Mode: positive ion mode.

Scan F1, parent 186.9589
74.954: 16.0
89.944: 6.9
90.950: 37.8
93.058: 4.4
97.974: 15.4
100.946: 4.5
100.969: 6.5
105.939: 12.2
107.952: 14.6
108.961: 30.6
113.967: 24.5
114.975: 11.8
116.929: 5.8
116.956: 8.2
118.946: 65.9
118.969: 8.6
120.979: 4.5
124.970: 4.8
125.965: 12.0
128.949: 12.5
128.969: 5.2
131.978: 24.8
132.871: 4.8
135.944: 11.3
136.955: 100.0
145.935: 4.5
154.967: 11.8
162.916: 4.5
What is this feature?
Reads as inorganic or metal-containing ion. Confidence 0.80. RT 0.2 min.

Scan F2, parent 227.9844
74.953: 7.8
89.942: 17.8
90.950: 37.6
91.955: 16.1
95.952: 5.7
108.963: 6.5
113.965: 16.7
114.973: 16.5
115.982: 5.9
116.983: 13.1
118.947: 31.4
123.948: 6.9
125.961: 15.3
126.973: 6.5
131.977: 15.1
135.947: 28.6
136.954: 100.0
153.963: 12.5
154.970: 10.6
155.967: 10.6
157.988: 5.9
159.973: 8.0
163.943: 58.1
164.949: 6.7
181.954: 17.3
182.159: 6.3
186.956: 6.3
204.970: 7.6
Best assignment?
Reads as inorganic or metal-containing ion. Confidence 0.80. RT 0.2 min.

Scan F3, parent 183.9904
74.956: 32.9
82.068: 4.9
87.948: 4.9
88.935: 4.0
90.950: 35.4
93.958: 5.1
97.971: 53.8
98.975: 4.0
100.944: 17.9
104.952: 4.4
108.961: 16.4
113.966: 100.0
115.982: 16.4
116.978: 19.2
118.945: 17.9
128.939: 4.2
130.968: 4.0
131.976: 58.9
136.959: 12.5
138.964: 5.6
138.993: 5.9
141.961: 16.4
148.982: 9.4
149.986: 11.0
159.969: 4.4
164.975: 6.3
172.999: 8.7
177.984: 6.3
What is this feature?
Reads as inorganic or metal-containing ion. Confidence 0.80. RT 0.2 min.

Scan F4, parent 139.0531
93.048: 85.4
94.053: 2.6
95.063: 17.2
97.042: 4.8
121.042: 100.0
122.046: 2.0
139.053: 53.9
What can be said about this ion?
Precursor loses H2O to 121.042, CO2 to 95.063, CH2O2 to 93.048. Tentative formulas, best first: C3H11N2O2S+, score 0.67. Top candidate: [M+H]+ of C3H10N2O2S. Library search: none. RT 0.3 min.

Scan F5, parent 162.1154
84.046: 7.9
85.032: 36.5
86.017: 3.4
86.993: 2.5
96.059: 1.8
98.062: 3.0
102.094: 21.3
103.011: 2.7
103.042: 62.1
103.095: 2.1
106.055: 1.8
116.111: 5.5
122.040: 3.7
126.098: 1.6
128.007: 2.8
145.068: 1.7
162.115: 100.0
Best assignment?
Precursor loses C3H9N to 103.042, C2H4O2 to 102.094. Formula: undetermined. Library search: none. RT 0.3 min.

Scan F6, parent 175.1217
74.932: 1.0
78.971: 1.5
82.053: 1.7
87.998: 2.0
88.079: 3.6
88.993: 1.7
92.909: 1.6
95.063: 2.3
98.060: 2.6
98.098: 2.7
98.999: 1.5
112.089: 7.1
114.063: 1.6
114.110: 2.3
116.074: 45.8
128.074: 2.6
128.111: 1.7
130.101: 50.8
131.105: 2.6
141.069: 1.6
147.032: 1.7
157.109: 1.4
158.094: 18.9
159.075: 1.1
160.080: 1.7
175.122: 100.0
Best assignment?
Precursor loses NH3 to 158.094, CH3NO to 130.101. Formula: undetermined. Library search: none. RT 0.3 min.

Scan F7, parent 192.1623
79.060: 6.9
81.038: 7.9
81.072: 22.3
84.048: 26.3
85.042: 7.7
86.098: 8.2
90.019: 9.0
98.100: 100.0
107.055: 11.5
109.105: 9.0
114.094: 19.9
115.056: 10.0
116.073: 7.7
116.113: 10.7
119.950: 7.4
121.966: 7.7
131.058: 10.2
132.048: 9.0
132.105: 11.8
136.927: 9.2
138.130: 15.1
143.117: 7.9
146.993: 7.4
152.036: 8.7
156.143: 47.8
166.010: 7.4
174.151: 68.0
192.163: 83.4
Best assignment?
Precursor loses H2O to 174.151, 3 H2O to 138.130. Formula: undetermined. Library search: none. RT 0.3 min.

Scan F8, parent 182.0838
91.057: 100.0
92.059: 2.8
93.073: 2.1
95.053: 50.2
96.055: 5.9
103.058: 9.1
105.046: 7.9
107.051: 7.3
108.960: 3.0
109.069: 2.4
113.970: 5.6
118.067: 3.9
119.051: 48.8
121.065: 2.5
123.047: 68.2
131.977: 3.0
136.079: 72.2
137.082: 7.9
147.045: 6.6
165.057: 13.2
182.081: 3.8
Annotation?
Precursor loses NH3 to 165.057, CH2O2 to 136.079. Tentative formulas, best first: C6H16NO3S+, score 0.64. Top candidate: [M+H]+ of C6H15NO3S. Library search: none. RT 0.4 min.

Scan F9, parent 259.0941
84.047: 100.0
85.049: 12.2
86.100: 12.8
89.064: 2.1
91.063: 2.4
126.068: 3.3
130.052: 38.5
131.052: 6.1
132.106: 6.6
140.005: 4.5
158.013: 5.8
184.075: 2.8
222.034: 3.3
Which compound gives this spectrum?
Precursor loses C5H7NO3 to 130.052. Tentative composition C10H15N2O6+. A better scan would help confirm this. Some main peaks are unassigned, so the spectrum may be mixed. RT 0.4 min.

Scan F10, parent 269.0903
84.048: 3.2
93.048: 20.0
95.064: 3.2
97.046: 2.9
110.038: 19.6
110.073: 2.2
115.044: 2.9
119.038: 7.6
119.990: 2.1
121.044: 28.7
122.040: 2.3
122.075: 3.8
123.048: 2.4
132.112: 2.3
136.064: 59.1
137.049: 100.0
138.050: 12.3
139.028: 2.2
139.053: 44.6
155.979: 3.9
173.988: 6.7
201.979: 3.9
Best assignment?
Precursor loses C5H8O4 to 137.049. Tentative composition C10H13N4O5+. A better scan would help confirm this. Some main peaks are unassigned, so the spectrum may be mixed. RT 0.4 min.

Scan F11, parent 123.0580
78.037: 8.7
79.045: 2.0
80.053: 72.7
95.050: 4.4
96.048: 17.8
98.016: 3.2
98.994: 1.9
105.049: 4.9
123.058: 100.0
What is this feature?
Precursor loses HCN to 96.048, HNCO to 80.053, CH3NO to 78.037. Formula: undetermined. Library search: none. RT 0.4 min.

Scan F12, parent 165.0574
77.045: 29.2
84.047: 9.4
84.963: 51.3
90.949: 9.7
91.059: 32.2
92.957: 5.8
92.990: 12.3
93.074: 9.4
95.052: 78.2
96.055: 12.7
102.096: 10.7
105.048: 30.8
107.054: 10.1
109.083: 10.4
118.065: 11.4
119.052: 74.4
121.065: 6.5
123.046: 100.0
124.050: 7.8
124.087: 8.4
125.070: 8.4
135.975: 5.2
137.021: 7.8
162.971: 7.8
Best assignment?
Precursor loses C2H2O to 123.046, CH2O2 to 119.052. Formula: undetermined. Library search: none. RT 0.5 min.

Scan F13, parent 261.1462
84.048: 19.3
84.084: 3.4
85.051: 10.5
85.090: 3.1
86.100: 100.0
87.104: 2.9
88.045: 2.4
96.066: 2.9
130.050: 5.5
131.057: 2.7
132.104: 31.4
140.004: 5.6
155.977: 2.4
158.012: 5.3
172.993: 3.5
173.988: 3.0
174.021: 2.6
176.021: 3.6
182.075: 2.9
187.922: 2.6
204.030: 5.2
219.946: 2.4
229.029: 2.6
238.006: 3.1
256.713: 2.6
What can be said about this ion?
Precursor loses C5H7NO3 to 132.104. Tentative composition C11H21N2O5+. Some main peaks are unassigned, so the spectrum may be mixed. RT 0.5 min.

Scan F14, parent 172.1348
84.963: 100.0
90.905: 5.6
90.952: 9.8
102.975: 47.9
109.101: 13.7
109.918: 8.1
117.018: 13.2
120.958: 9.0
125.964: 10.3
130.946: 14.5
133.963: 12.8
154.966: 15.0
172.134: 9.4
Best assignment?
Reads as inorganic or metal-containing ion. Confidence 0.80. RT 0.6 min.

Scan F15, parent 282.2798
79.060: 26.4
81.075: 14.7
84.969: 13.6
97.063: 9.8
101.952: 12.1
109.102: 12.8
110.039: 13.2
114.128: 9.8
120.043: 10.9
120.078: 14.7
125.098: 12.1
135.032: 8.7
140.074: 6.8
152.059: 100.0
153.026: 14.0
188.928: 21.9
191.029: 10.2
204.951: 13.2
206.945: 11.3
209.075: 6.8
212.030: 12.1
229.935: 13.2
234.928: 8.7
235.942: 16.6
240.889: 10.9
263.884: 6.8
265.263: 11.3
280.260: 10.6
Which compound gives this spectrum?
Tentative composition C18H36NO+. Some main peaks are unassigned, so the spectrum may be mixed. RT 0.6 min.

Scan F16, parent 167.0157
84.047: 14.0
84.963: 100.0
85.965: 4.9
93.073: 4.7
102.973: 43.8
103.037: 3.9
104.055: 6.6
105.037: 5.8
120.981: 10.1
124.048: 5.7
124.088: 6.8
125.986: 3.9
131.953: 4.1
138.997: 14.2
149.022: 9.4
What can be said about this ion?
Reads as inorganic or metal-containing ion. Confidence 0.80. RT 0.6 min.

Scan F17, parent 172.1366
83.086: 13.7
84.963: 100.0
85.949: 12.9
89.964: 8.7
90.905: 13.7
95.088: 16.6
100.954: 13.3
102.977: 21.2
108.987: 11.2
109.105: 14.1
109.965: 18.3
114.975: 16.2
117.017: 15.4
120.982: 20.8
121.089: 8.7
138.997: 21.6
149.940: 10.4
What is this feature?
Reads as inorganic or metal-containing ion. A better scan would help confirm this. Confidence 0.78. RT 0.7 min.

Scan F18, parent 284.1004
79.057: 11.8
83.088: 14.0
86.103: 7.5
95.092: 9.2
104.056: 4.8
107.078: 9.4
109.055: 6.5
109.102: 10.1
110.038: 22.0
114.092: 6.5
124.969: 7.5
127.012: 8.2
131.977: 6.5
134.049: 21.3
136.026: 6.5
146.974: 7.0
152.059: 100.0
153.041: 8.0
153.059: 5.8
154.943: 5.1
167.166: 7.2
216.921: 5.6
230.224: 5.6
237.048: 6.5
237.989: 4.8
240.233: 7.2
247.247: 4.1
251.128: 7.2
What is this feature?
Precursor loses C5H8O4 to 152.059. Ion C10H14N5O5+, likely [M+H]+ of C10H13N5O5; structure open. Confidence 0.85. RT 0.7 min.
Possible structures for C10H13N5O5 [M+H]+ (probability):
Guanosine, Nc1nc2c(ncn2C2OC(CO)C(O)C2O)c(=O)[nH]1, p=10%
Crotonoside, Nc1nc(O)nc2c1ncn2C1OC(CO)C(O)C1O, p=6%
none of these, p=84%

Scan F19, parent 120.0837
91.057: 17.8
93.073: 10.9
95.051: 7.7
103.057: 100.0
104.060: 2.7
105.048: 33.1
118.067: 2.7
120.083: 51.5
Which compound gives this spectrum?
Precursor loses NH3 to 103.057, HCN to 93.073. Tentative composition C5H14NS+. The call may need more than this one scan. Confidence 0.80. RT 0.8 min.

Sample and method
Instrument: maXis
Sample metadata: run type: pooled QC
Title: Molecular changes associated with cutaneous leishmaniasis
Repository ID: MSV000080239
